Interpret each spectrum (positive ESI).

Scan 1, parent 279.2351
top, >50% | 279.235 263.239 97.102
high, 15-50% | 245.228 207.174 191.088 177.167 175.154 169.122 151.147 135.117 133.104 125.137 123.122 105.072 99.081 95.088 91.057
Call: Best ion formula, uncertain: C18H31O2+. Retention time: 6.1 min.

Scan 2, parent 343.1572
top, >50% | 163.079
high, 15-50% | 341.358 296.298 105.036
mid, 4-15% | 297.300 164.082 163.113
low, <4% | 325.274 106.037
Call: Ion formula C20H23O5+; adduct and structure open. This scan alone may not settle the call. Much of the strong signal is not assigned to this ion. Retention time: 5.9 min.

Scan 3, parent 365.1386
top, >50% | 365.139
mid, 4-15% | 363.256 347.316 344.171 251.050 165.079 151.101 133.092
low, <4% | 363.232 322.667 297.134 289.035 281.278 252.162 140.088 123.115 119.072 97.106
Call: Best ion formula, uncertain: C20H22NaO5+. Another ion of the same compound would help confirm this. Retention time: 7.0 min.

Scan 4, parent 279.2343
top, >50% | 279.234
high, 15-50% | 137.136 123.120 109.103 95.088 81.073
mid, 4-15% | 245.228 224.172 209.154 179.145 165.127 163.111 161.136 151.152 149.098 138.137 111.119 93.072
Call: Ion formula C18H31O2+; adduct and structure open. Retention time: 6.0 min.

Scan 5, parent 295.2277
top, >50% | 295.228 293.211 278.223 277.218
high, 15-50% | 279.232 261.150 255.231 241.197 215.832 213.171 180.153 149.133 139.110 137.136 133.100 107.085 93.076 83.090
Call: Best ion formula, uncertain: C18H31O3+. Retention time: 6.0 min.

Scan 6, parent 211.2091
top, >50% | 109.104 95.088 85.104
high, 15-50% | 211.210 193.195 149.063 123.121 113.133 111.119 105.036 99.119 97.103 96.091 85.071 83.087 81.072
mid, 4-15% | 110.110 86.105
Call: Likely formula C14H28O2 ([M+H-H2O]+, ion C14H27O+). This scan alone may not settle the call. Retention time: 7.0 min.
Ranked candidates for C14H28O2 [M+H-H2O]+: 23% Myristic acid, CCCCCCCCCCCCCC(=O)O; 6% 1-hydroxytetradecan-4-one, CCCCCCCCCCC(=O)CCCO; 71% none of these
Peak assignments: 211.210: C14H27O+ precursor; 193.195: C14H25+ (loss of H2O); 113.133: C8H17+ (loss of C6H10O); 111.119: C8H15+ (loss of C6H12O); 109.104: C8H13+ (loss of C6H14O); 99.119: C7H15+ (loss of C7H12O); 97.103: C7H13+ (loss of C7H14O); 95.088: C7H11+ (loss of C7H16O); 85.104: C6H13+ (loss of C8H14O); 83.087: C6H11+ (loss of C8H16O)

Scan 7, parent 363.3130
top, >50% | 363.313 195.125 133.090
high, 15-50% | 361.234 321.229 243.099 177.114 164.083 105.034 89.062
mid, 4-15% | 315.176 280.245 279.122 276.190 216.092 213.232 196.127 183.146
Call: Ion formula C20H43O5+; adduct and structure open. This scan alone may not settle the call. Retention time: 6.5 min.

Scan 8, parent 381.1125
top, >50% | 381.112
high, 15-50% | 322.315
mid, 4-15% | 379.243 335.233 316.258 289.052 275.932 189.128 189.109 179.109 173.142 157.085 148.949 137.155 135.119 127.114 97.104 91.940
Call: By mass alone: 135.119 C10H15+, 127.114 C8H15O+, 97.104 C7H13+. Retention time: 6.1 min.

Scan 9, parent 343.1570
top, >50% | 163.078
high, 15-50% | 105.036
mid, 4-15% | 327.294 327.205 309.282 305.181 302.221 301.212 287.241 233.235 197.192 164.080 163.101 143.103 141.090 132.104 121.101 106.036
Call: [M+H]+ of C20H22O5; probably Di(propylene glycol) dibenzoate, CC(COCC(C)OC(=O)c1ccccc1)OC(=O)c1ccccc1 or a near isomer. Likely class: Benzene and substituted derivatives. Retention time: 7.2 min.
Ranked candidates for C20H22O5 [M+H]+: 46% Di(propylene glycol) dibenzoate, CC(COCC(C)OC(=O)c1ccccc1)OC(=O)c1ccccc1; 8% 2-(2-benzoyloxypropoxy)propyl benzoate, CC(COC(=O)c1ccccc1)OCC(C)OC(=O)c1ccccc1; 7% 3-(3-benzoyloxypropoxy)propyl benzoate, O=C(OCCCOCCCOC(=O)c1ccccc1)c1ccccc1; 39% none of these
Peak assignments: 163.078: C10H11O2+ (loss of C10H12O3); 121.101: C9H13+; 105.036: C7H5O+

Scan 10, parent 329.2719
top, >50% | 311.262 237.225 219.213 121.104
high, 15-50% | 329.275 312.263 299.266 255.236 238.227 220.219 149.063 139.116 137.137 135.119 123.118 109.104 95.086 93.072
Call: Likely the lipid MG 16:1 (C19H36O4, [M+H]+). Retention time: 6.8 min.

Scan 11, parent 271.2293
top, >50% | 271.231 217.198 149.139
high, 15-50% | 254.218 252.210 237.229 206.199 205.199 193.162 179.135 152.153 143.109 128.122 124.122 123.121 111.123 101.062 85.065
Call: Best ion formula, uncertain: C16H31O3+. Retention time: 6.0 min.

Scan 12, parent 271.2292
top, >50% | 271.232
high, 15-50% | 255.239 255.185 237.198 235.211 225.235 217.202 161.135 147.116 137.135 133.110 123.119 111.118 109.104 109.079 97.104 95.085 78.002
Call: Best ion formula, uncertain: C16H31O3+. Much of the strong signal is not assigned to this ion. Retention time: 6.0 min.

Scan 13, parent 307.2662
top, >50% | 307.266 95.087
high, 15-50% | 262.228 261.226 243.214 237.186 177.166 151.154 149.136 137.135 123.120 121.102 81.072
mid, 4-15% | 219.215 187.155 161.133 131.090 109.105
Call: A weak lead: FA 18:3 ethyl ester, C20H34O2, [M+H]+. Retention time: 7.1 min.

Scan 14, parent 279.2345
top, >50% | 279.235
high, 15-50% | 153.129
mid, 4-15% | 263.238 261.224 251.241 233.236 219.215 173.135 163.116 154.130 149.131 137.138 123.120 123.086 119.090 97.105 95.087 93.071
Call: Ion formula C18H31O2+; adduct and structure open. Retention time: 6.5 min.

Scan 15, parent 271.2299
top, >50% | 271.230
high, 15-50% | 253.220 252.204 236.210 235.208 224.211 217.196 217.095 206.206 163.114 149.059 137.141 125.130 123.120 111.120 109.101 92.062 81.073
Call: Best ion formula, uncertain: C16H31O3+. Much of the strong signal is not assigned to this ion. Retention time: 5.9 min.

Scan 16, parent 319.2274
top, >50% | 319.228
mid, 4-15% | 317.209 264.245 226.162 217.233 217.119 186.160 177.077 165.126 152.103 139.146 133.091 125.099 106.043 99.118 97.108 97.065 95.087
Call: Best ion formula, uncertain: C18H32NaO3+. Another ion of the same compound would help confirm this. Retention time: 6.5 min.

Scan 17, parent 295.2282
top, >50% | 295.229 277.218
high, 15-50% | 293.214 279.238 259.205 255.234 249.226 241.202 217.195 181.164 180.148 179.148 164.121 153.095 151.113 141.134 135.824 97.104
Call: Ion formula C18H31O3+; adduct and structure open. Retention time: 5.9 min.

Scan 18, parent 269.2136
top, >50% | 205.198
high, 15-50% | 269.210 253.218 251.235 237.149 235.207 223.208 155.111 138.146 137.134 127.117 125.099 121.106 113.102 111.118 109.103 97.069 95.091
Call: Best ion formula, uncertain: C16H29O3+. Much of the strong signal is not assigned to this ion. Retention time: 6.1 min.

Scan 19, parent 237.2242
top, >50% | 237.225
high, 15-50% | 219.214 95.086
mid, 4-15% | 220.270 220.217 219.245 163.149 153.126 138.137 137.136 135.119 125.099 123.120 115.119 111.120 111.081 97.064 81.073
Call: Ion formula C16H29O+; adduct and structure open. Retention time: 7.2 min.

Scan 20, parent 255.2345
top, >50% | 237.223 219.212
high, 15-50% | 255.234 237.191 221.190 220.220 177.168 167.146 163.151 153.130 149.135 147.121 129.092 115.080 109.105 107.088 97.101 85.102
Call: Ion formula C16H31O2+; adduct and structure open. Retention time: 5.9 min.

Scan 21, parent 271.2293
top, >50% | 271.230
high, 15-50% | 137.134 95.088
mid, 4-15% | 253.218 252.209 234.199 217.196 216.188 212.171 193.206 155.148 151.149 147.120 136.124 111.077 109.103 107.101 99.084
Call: Best ion formula, uncertain: C16H31O3+. Retention time: 6.0 min.
Peak assignments: 271.230: C16H31O3+ precursor; 253.218: C16H29O2+ (loss of H2O); 217.196: C16H25+ (loss of 3 H2O); 151.149: C11H19+ (loss of C5H12O3); 147.120: C11H15+ (loss of C5H16O3); 137.134: C10H17+ (loss of C6H14O3); 109.103: C8H13+ (loss of C8H18O3); 95.088: C7H11+ (loss of C9H20O3)

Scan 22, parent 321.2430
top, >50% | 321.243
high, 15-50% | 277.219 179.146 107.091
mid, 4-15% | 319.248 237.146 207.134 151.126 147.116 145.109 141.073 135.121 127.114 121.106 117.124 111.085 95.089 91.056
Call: Ion formula C18H34NaO3+; adduct and structure open. Another ion of the same compound would help confirm this. Retention time: 7.2 min.

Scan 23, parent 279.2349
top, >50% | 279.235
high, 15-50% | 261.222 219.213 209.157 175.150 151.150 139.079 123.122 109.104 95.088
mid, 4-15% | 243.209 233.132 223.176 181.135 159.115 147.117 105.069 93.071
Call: Ion formula C18H31O2+; adduct and structure open. Retention time: 6.0 min.

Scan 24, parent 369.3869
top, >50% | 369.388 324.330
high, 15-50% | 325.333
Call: Best ion formula, uncertain: C23H49N2O+. Retention time: 6.5 min.
Ranked candidates for C23H48N2O [M+H]+: 33% Stearamidopropyl dimethylamine, CCCCCCCCCCCCCCCCCC(=O)NCCCN(C)C; 16% N-[3-(dimethylamino)propyl]-16-methylheptadecanamide, CC(C)CCCCCCCCCCCCCCC(=O)NCCCN(C)C; 3% N-[1-(dimethylamino)propan-2-yl]octadecanamide, CCCCCCCCCCCCCCCCCC(=O)NC(C)CN(C)C; 48% none of these
Peak assignments: 369.388: C23H49N2O+ precursor; 324.330: C21H42NO+ (loss of C2H7N)

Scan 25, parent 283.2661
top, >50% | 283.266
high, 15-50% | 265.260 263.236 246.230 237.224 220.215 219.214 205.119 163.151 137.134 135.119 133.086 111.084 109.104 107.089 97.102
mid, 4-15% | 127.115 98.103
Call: A weak lead: FA 16:1 ethyl ester, C18H34O2, [M+H]+. Much of the strong signal is not assigned to this ion. Retention time: 7.1 min.

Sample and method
Species: Homo sapiens
Instrument: maXis
Preparation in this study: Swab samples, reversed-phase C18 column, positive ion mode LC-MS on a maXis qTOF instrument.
Method: C18 column, positive mode, maXis
Material: swab, ear
Dataset: Surferbiome Morocco
Tags: surferbiome, americangut
Accession: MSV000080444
